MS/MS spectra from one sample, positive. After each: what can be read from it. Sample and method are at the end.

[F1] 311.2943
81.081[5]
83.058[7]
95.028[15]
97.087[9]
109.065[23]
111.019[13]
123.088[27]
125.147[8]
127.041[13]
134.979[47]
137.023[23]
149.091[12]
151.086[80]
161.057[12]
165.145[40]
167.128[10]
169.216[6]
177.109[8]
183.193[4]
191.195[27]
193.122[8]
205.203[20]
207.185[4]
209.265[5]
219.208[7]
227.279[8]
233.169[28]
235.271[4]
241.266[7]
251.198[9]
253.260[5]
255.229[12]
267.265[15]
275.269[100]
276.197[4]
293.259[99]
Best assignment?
Best ion formula, uncertain: C20H39O2+. Some main peaks are unassigned, so the spectrum may be mixed. Eluted at 1165 s.

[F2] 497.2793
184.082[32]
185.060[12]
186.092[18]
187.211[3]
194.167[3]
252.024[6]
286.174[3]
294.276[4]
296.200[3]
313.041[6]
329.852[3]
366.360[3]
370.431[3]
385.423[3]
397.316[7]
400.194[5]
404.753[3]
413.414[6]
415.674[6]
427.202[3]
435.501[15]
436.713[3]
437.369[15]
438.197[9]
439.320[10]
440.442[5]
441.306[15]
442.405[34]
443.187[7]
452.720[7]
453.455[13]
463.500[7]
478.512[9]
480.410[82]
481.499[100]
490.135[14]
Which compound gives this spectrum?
Best ion formula, uncertain: C24H41N4O5S+. A better scan would help confirm this. Some main peaks are unassigned, so the spectrum may be mixed. Eluted at 1122 s.

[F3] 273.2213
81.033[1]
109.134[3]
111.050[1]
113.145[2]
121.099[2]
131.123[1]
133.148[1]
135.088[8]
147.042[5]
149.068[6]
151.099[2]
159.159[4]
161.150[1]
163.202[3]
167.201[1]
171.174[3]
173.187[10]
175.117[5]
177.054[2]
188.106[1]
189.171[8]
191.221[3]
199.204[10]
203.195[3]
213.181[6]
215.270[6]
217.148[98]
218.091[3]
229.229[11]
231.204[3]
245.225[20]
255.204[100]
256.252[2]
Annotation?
Composition C19H29O+; not identified further. A better scan would help confirm this. Some main peaks are unassigned, so the spectrum may be mixed. Eluted at 1193 s.

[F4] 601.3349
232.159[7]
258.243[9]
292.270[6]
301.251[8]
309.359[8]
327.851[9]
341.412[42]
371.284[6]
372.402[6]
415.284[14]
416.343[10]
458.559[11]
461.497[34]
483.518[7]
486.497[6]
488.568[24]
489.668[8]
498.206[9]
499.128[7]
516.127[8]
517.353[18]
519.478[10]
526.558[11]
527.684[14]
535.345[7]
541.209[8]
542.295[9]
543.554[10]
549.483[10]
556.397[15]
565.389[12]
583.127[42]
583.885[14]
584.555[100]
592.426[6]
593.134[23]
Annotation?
Best ion formula, uncertain: C27H54O12P+. Another ion of the same compound would help confirm this. Some main peaks are unassigned, so the spectrum may be mixed. Eluted at 1147 s.

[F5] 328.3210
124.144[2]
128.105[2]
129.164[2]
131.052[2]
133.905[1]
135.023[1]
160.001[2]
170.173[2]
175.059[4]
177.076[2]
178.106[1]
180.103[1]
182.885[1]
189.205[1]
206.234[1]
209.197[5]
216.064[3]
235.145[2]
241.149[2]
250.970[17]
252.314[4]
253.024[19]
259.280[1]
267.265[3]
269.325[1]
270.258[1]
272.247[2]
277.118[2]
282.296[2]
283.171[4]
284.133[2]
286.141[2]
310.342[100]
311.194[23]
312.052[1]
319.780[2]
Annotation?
Best ion formula, uncertain: C20H42NO2+. Some main peaks are unassigned, so the spectrum may be mixed. Eluted at 1175 s.

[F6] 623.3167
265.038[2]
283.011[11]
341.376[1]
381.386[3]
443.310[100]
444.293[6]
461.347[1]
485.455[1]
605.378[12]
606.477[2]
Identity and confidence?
Composition C27H53NaO12P+; not identified further. A better scan would help confirm this. Eluted at 1143 s.

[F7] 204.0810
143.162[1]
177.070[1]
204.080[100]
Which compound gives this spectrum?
Best ion formula, uncertain: C15H10N+. A better scan would help confirm this. Eluted at 1194 s.

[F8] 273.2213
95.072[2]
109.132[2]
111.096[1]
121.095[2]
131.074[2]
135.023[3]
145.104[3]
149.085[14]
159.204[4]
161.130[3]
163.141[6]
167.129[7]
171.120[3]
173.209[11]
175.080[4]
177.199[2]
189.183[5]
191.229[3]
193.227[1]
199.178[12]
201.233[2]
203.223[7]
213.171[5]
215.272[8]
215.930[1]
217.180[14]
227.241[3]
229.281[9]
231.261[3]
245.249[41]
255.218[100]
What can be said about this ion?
Composition C19H29O+; not identified further. A better scan would help confirm this. Some main peaks are unassigned, so the spectrum may be mixed. Eluted at 1126 s.

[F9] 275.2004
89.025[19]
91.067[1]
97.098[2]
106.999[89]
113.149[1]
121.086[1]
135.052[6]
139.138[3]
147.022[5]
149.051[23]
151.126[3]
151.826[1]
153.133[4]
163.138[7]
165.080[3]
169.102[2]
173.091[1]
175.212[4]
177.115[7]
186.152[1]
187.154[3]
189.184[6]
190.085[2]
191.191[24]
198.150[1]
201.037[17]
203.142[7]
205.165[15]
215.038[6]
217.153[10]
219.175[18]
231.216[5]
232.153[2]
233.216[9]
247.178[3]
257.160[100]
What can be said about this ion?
Composition C18H27O2+; not identified further. A better scan would help confirm this. Some main peaks are unassigned, so the spectrum may be mixed. Eluted at 1174 s.

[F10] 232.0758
105.033[9] <C7H5O+>
177.070[1] <C14H9+ (loss of C2HNO)>
203.072[1]
204.081[15] <C15H10N+ (loss of CO)>
232.076[100] <precursor>
Annotation?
[M+H-H2O]+ of C16H11NO2; best candidate, uncertain: 2-Cyano-3,3-diphenylacrylic acid, N#CC(C(=O)O)=C(c1ccccc1)c1ccccc1. Class: Benzene and substituted derivatives. Confidence 0.50. Eluted at 1187 s.
Candidates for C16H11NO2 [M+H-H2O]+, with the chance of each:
- 2-Cyano-3,3-diphenylacrylic acid, N#CC(C(=O)O)=C(c1ccccc1)c1ccccc1, p=0.50
- none of these, p=0.50

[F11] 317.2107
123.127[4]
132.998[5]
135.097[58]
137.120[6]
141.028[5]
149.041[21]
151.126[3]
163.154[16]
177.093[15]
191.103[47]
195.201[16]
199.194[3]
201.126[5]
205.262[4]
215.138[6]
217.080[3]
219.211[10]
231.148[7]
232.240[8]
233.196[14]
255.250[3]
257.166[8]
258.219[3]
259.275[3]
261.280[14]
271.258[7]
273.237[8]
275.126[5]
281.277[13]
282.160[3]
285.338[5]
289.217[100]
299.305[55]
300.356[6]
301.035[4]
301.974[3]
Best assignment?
Best ion formula, uncertain: C20H29O3+. Some main peaks are unassigned, so the spectrum may be mixed. Eluted at 1162 s.

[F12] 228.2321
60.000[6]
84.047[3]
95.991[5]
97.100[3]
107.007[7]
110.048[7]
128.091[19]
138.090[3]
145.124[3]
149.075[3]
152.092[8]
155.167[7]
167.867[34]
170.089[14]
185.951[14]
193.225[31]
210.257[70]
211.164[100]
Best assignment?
Best ion formula, uncertain: C14H30NO+. A better scan would help confirm this. Some main peaks are unassigned, so the spectrum may be mixed. Eluted at 1161 s.

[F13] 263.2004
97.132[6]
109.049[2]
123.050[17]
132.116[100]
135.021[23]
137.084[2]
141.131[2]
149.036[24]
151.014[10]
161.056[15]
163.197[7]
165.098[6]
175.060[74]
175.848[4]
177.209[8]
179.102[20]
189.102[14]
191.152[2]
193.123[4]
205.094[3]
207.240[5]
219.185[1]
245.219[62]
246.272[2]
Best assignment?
Composition C17H27O2+; not identified further. A better scan would help confirm this. Some main peaks are unassigned, so the spectrum may be mixed. Eluted at 1125 s.

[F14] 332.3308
91.054[13] <C7H7+>
119.085[1]
240.268[26] <C16H34N+ (loss of C7H8)>
332.331[100] <precursor>
What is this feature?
[M]+ of C23H42N; probably Benzyl-dimethyl-tetradecylammonium, CCCCCCCCCCCCCC[N+](C)(C)Cc1ccccc1 or a near isomer. Class: Benzene and substituted derivatives. Confidence 0.81. Eluted at 1156 s.
Candidates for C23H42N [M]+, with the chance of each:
- Benzyl-dimethyl-tetradecylammonium, CCCCCCCCCCCCCC[N+](C)(C)Cc1ccccc1, p=0.81
- none of these, p=0.19

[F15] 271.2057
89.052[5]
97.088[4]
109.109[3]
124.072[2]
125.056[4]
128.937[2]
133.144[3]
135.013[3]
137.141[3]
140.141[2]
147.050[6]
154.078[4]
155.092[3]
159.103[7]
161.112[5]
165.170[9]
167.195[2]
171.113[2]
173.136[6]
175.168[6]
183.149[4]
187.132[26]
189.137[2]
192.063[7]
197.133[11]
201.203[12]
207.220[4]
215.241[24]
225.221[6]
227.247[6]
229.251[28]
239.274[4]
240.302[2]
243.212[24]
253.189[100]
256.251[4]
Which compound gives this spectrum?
Composition C19H27O+; not identified further. Another ion of the same compound would help confirm this. Some main peaks are unassigned, so the spectrum may be mixed. Eluted at 1128 s.

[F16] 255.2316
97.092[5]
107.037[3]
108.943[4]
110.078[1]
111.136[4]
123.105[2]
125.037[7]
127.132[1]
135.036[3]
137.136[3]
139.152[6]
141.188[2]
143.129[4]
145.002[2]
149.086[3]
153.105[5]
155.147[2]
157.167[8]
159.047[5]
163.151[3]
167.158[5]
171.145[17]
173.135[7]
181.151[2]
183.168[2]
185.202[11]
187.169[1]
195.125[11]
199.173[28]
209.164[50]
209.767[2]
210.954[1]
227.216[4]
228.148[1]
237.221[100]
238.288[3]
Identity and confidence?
Ion C16H31O2+, likely [M+H]+ of C16H30O2; structure open. Some main peaks are unassigned, so the spectrum may be mixed. Eluted at 1130 s.

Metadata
Organism or sample type: Homo sapiens
MS platform: LTQ Orbitrap Velos
Study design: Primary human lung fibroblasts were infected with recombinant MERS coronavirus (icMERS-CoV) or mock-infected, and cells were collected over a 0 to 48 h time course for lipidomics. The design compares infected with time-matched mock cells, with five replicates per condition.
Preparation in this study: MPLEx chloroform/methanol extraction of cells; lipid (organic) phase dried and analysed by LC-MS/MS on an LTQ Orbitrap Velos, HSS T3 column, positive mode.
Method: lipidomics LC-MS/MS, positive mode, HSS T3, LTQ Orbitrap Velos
Treatment: mock infection (no virus)
Material: primary lung fibroblasts
Time: 36 h
Project: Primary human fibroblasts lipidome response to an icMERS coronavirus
